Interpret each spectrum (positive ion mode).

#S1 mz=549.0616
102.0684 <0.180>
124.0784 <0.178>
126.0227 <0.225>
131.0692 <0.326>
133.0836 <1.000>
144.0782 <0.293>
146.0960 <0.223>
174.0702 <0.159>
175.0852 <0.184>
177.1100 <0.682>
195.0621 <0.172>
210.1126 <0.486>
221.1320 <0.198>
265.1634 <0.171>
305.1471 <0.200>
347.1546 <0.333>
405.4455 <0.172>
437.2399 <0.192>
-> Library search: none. Formula candidates: C14H23N4O15P2+ 0.12. Low-mass fragments fit 146.0960 C10H12N+. Retention 5.8 min.

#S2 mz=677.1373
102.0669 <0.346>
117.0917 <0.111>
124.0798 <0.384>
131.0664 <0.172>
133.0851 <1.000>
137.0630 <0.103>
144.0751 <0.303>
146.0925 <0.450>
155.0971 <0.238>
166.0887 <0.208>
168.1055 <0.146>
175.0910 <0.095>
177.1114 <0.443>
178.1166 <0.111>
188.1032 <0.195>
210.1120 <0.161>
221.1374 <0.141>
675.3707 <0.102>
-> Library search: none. No confident formula. Low-mass fragments fit 144.0751 C5H10N3O2+, 117.0917 C6H13O2+. Retention 6.0 min.

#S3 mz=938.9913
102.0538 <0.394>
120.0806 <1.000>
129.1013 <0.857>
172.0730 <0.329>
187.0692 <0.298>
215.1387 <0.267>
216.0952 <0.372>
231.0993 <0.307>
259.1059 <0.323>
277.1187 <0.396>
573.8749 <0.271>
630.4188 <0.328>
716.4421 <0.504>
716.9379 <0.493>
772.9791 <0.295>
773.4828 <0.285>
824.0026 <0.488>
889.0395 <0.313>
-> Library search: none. No confident formula. Low-mass fragments fit 120.0806 C8H10N+, 102.0538 C4H8NO2+. Retention 6.9 min.

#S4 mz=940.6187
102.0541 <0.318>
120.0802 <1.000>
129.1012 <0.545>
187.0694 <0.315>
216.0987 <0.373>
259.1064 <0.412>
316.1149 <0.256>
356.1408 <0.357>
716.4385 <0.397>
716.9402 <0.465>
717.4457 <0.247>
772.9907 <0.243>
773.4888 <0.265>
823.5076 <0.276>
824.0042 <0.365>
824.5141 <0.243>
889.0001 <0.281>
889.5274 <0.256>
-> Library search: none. No confident formula. Low-mass fragments fit 120.0802 C8H10N+, 102.0541 C4H8NO2+. Retention 6.9 min.

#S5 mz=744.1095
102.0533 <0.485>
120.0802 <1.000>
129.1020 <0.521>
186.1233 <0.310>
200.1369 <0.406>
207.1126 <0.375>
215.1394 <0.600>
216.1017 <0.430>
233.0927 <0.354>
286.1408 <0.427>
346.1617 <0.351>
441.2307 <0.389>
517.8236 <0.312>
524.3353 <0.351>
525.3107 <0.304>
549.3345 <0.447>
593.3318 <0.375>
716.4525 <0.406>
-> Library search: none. No confident formula. Low-mass fragments fit 120.0802 C8H10N+, 102.0533 C4H8NO2+. Retention 7.1 min.

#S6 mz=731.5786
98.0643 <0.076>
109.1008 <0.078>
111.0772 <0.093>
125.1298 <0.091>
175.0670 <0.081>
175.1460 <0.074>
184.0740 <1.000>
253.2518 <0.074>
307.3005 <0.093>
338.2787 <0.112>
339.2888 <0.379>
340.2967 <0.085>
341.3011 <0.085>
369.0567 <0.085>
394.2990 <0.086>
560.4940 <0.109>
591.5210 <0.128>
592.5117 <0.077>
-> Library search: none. No confident formula. Low-mass fragments fit 109.1008 C8H13+. Retention 13.8 min.

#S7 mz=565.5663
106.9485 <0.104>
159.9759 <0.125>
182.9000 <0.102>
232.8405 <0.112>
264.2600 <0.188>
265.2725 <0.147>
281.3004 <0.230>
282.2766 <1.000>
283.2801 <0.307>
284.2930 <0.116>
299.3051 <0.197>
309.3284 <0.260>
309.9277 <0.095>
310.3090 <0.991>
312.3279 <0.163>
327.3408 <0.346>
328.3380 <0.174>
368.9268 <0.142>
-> Best ion formula, uncertain: C36H73N2O2+. Retention 14.4 min.
Annotated peaks: m/z 282.2766 C18H36NO+; m/z 284.2930 C18H38NO+; m/z 299.3051 C18H39N2O+; m/z 310.3090 C20H40NO+; m/z 312.3279 C20H42NO+
Structure candidates for C36H72N2O2 [M+H]+, most likely first: N-[2-(hexadecanoylamino)ethyl]octadecanamide, CCCCCCCCCCCCCCCCCC(=O)NCCNC(=O)CCCCCCCCCCCCCCC 0.36; N-[4-(hexadecanoylamino)butyl]hexadecanamide, CCCCCCCCCCCCCCCC(=O)NCCCCNC(=O)CCCCCCCCCCCCCCC 0.07; something else 0.57

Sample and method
Organism or sample type: Homo sapiens
Mass spectrometer: maXis
Preparation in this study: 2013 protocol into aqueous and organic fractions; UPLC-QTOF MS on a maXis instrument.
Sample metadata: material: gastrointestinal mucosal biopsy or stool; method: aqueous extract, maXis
Data set: Human dataset
